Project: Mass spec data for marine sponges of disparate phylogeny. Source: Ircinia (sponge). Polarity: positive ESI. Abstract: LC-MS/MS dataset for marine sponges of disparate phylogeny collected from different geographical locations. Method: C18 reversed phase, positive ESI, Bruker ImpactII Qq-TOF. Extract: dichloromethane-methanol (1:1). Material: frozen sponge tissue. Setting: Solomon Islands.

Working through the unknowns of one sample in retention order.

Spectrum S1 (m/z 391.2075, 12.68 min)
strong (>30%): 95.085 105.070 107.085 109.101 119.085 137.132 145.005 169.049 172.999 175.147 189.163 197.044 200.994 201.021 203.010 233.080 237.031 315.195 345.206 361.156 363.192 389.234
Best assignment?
Fragments with one fitting formula: 119.085 C9H11+, 109.101 C8H13+, 107.085 C8H11+, 105.070 C8H9+, 95.085 C7H11+.

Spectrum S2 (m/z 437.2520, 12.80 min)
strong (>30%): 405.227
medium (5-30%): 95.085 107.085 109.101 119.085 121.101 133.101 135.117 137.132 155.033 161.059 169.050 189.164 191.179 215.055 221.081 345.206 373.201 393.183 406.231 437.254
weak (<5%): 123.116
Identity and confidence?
C24H37O7+; most likely C24H36O7 as [M+H]+. No structure assigned.
Peak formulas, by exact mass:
- 95.085: C7H11+
- 107.085: C8H11+
- 109.101: C8H13+
- 119.085: C9H11+
- 121.101: C9H13+
- 123.116: C9H15+
- 133.101: C10H13+
- 135.117: C10H15+
- 155.033: C7H7O4+
- 161.059: C10H9O2+
- 169.050: C8H9O4+
- 189.164: C14H21+
- 191.179: C14H23+
- 215.055: C9H11O6+
- 221.081: C12H13O4+
- 345.206: C21H29O4+ loss of C3H8O3
- 373.201: C22H29O5+ loss of C2H8O2
- 405.227: C23H33O6+ loss of CH4O
- 437.254: C24H37O7+ (precursor)

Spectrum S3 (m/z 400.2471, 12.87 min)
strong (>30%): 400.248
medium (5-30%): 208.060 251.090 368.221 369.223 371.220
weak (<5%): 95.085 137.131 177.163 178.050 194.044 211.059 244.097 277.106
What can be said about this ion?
C24H34NO4+; most likely C24H33NO4 as [M+H]+. No structure assigned.
Peak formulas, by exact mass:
- 95.085: C7H11+
- 178.050: C9H8NO3+
- 194.044: C9H8NO4+
- 208.060: C10H10NO4+ loss of C14H24
- 244.097: C14H14NO3+ loss of C10H20O
- 368.221: C23H30NO3+ loss of CH4O
- 371.220: C23H31O4+ loss of CH3N
- 400.248: C24H34NO4+ (precursor)
Chance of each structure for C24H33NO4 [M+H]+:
- COC1NC(=O)c2cc(O)c3c(c21)OC1(C3)C(C)CCC2C(C)(C)CCCC21C (in silico) 9%
- COC1CC(C)(C)C2CCC(C)C3(C)Cc4cc(O)c5c(c4OC23C1)CNC5=O 7%
- other 84%

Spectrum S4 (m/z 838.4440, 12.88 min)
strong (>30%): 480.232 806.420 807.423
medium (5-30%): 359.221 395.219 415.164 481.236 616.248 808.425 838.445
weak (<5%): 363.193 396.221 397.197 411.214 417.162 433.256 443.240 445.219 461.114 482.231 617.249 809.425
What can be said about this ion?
C45H64N3O12+; most likely C45H63N3O12 as [M+H]+. No structure assigned.
Peak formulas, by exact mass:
- 359.221: C22H31O4+
- 415.164: C25H23N2O4+
- 480.232: C23H34N3O8+
- 616.248: C30H38N3O11+
- 806.420: C44H60N3O11+ loss of CH4O
- 838.445: C45H64N3O12+ (precursor)
Chance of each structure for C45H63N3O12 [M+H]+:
- COC1C=COC2(C)Oc3c(C)c(O)c4c(O)c(c(N5CCN(CC(C)C)CC5)c(O)c4c3C2=O)NC(=O)C(C)=CC=CC(C)C(O)C(C)C(O)C(C)C(OC(C)=O)C1C 35%
- other 65%

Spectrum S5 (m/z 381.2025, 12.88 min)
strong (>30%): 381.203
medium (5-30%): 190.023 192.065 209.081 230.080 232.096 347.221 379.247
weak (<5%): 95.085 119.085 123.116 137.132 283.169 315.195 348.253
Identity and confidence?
Ion formula C22H30NaO4+; adduct and structure open. This ion alone may not settle the call.

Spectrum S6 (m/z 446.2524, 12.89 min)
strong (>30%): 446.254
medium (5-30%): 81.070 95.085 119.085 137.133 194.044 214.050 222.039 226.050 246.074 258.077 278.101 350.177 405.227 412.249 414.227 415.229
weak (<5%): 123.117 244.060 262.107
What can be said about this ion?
Ion formula probably C25H36NO6+.
Peak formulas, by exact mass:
- 81.070: C6H9+
- 95.085: C7H11+
- 119.085: C9H11+
- 123.117: C9H15+
- 194.044: C9H8NO4+
- 214.050: C12H8NO3+
- 222.039: C10H8NO5+
- 226.050: C13H8NO3+
- 244.060: C13H10NO4+
- 246.074: C13H12NO4+
- 258.077: C14H12NO4+ loss of C11H24O2
- 262.107: C14H16NO4+ loss of C11H20O2
- 278.101: C14H16NO5+ loss of C11H20O
- 405.227: C23H33O6+ loss of C2H3N
- 414.227: C24H32NO5+ loss of CH4O
- 446.254: C25H36NO6+ (precursor)

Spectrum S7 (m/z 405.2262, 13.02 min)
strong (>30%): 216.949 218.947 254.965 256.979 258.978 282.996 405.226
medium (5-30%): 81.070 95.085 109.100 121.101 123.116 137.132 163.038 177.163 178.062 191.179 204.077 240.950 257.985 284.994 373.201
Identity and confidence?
Fragments with one fitting formula: 121.101 C9H13+, 95.085 C7H11+, 81.070 C6H9+.

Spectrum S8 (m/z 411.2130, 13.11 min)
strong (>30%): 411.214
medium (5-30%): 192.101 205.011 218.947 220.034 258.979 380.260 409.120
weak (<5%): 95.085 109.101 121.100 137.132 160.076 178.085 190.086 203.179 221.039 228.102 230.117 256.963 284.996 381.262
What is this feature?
C23H32NaO5+; most likely C23H32O5 as [M+Na]+. No structure assigned.
